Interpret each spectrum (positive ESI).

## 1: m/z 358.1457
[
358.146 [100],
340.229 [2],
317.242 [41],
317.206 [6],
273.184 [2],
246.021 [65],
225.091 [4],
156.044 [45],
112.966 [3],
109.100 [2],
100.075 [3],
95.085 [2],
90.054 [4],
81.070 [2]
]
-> Fragment formulas: 246.021 C7H13NNaO3S2+, 225.091 C10H18NaO2S+, 100.075 C5H10NO+, 90.054 C3H8NO2+. Ion formula probably C15H29NNaO3S2+. Confidence 0.70. Eluted at 648 s.

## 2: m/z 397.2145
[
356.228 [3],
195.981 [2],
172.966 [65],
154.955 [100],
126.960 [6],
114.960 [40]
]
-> Formula candidates: C18H38O5PS+ (95% of fragment height). The first would be C18H37O5PS as [M+H]+. Under C18H38O5PS+: fragment formulas: 172.966 C2H6O5PS+, 154.955 C2H4O4PS+, 114.960 H4O3PS+. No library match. Eluted at 648 s.

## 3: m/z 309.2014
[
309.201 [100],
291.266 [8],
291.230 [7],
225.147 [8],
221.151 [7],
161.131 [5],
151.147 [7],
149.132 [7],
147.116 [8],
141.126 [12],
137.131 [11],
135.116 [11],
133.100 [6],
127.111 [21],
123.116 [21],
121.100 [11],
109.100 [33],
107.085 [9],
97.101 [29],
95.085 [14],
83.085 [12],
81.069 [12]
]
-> By mass alone: 127.111 C8H15O+, 123.116 C9H15+, 109.100 C8H13+, 97.101 C7H13+, 95.085 C7H11+. No confident formula. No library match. Eluted at 647 s.

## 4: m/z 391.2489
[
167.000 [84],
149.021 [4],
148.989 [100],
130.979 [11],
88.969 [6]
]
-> Main product ions: 167.000 C4H7O5S+, 148.989 C4H5O4S+, 130.979 C4H3O3S+, 88.969 C2HO2S+. Ion C20H39O5S+, likely [M+H]+ of C20H38O5S; structure open. Confidence 0.88. Eluted at 654 s.
Ranked candidates for C20H38O5S [M+H]+: CCCCC(CC)COC(=O)CS(=O)CC(=O)OCC(CC)CCCC (in silico) 0.13; bis(2-ethylhexyl) 2-hydroxysulfanylbutanedioate, CCCCC(CC)COC(=O)CC(SO)C(=O)OCC(CC)CCCC 0.04; other 0.83

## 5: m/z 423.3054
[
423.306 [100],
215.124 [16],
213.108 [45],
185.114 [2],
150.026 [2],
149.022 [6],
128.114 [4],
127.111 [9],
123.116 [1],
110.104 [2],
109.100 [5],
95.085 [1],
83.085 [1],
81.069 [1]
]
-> Ion C23H44NaO5+, likely [M+Na]+ of C23H44O5; structure open. This ion alone may not settle the call. Confidence 0.72. Eluted at 656 s.

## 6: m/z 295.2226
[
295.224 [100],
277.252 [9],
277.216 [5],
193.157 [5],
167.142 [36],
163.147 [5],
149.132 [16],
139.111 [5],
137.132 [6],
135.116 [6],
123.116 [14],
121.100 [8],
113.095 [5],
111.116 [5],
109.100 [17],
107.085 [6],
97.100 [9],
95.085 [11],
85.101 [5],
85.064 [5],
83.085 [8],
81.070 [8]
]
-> Peaks explained: 167.142 C11H19O+, 149.132 C11H17+, 123.116 C9H15+, 109.100 C8H13+. Ion formula probably C18H31O3+. Confidence 0.70. Eluted at 654 s.

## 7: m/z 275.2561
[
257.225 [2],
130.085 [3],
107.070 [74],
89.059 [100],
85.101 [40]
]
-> Assigned ions: 107.070 C4H11O3+, 85.101 C6H13+. [M+H]+ of C16H34O3; probably 2-(2-dodecoxyethoxy)ethanol, CCCCCCCCCCCCOCCOCCO or a near isomer. Class: Organooxygen compounds. Confidence 0.76. Eluted at 646 s.
Ranked candidates for C16H34O3 [M+H]+: 2-(2-dodecoxyethoxy)ethanol, CCCCCCCCCCCCOCCOCCO 0.76; other 0.24

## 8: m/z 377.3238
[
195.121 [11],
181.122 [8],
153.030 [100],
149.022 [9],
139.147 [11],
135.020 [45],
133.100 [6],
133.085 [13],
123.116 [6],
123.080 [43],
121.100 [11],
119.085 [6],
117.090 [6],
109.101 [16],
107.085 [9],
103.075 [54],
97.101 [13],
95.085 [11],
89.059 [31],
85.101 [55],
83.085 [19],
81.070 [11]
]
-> Fragments: 103.075 C5H11O2+, 85.101 C6H13+. Ion C21H45O5+, likely [M+H]+ of C21H44O5; structure open. Confidence 0.94. Eluted at 655 s.

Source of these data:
Source given for the study: environmental samples
Instrument: Q Exactive
Time: time point B
Material: sea spray aerosol
Bloom: 2
Setting: BEAST 2018 mesocosm experiment
Title: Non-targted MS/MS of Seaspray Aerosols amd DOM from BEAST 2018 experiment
